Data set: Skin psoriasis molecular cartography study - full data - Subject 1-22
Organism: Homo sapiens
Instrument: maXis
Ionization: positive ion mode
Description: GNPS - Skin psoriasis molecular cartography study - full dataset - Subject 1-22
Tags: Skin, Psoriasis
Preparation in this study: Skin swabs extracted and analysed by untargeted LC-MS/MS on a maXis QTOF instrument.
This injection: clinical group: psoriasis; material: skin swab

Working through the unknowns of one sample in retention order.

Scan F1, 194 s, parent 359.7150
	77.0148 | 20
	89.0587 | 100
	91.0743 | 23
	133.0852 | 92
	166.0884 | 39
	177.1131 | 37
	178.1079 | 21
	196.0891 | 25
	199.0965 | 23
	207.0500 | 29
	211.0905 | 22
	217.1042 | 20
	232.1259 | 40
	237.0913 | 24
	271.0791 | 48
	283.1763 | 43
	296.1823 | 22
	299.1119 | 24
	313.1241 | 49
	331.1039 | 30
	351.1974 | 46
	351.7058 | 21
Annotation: Low-mass fragments fit 91.0743 C4H11O2+, 89.0587 C4H9O2+.

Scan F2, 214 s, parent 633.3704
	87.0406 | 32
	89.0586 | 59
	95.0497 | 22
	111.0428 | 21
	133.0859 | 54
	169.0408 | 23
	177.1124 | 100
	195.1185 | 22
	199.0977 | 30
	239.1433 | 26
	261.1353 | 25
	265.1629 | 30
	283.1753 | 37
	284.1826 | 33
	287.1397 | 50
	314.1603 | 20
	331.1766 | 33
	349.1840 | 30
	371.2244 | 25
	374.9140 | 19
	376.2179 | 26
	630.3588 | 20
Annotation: Low-mass fragments fit 95.0497 C6H7O+, 89.0586 C4H9O2+.

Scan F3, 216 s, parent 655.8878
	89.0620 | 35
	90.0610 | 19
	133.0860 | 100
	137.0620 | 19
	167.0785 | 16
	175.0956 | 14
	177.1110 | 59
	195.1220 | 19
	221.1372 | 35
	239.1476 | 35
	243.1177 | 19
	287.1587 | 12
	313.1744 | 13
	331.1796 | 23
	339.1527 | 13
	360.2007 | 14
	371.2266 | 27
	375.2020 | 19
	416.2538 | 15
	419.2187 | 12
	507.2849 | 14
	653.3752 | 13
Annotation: No annotation.

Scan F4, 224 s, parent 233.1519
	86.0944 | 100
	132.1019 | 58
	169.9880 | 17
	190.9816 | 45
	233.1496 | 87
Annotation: Best ion formula, uncertain: C13H22NaO2+. Another ion of the same compound would help confirm this.

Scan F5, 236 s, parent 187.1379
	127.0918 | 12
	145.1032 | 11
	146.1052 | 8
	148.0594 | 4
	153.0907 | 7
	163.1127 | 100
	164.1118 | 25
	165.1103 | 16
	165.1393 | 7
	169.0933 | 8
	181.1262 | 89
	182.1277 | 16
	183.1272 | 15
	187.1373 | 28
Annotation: Unassigned.

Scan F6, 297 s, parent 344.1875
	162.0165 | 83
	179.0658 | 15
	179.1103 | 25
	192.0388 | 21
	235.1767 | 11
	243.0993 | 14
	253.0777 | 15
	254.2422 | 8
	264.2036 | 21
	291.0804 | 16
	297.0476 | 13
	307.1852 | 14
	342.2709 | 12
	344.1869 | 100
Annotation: Ion formula C15H31NNaO4S+; adduct and structure open. Another ion of the same compound would help confirm this.

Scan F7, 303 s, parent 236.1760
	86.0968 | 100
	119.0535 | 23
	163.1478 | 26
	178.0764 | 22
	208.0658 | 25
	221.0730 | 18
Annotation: Low-mass fragments fit 163.1478 C12H19+, 86.0968 C5H12N+. Candidate ion formulas, none certain: C13H22N3O+ (45% of fragment height).

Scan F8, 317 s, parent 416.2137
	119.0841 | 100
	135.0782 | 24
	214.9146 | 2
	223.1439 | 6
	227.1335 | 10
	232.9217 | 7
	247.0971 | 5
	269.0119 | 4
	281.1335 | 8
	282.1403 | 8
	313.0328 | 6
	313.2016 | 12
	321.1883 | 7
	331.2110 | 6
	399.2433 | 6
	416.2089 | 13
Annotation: Best ion formula, uncertain: C24H31O6+. The selected precursor is its M+1 isotope peak.

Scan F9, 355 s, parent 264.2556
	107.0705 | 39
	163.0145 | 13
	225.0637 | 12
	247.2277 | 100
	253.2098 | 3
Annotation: Neutral losses: NH3 to 247.2277. Low-mass fragments fit 107.0705 C4H11O3+.

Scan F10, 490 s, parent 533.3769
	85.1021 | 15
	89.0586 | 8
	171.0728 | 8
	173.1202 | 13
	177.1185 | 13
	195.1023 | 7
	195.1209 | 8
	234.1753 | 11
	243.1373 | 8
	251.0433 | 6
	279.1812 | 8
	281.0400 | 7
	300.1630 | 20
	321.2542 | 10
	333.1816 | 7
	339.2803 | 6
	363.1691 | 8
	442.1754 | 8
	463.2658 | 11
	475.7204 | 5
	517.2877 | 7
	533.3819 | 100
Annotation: Low-mass fragments fit 89.0586 C4H9O2+, 85.1021 C6H13+.

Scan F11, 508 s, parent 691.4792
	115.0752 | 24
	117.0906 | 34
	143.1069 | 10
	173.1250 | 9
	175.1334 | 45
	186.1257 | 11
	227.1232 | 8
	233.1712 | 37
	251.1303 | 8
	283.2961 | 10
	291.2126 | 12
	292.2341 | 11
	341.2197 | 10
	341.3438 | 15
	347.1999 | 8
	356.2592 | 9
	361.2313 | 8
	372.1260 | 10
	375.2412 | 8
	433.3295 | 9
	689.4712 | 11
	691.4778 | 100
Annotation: Unassigned.

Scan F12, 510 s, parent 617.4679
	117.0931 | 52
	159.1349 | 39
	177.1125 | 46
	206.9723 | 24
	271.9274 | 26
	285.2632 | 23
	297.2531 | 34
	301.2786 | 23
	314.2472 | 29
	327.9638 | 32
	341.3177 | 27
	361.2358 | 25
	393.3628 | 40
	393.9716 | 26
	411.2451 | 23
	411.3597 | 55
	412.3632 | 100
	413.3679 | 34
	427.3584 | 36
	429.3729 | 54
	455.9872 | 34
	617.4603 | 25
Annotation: No annotation.

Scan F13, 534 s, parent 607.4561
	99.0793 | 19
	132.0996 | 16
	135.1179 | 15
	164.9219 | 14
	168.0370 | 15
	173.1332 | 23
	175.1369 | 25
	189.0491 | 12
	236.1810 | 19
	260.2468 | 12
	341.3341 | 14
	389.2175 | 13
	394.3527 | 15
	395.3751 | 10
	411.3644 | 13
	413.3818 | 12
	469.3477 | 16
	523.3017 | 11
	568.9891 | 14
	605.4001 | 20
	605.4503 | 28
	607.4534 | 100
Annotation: Low-mass fragments fit 173.1332 C13H17+, 135.1179 C10H15+.

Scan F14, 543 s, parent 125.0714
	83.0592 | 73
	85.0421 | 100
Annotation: Best ion formula, uncertain: C6H9N2O+. May be an in-source fragment.
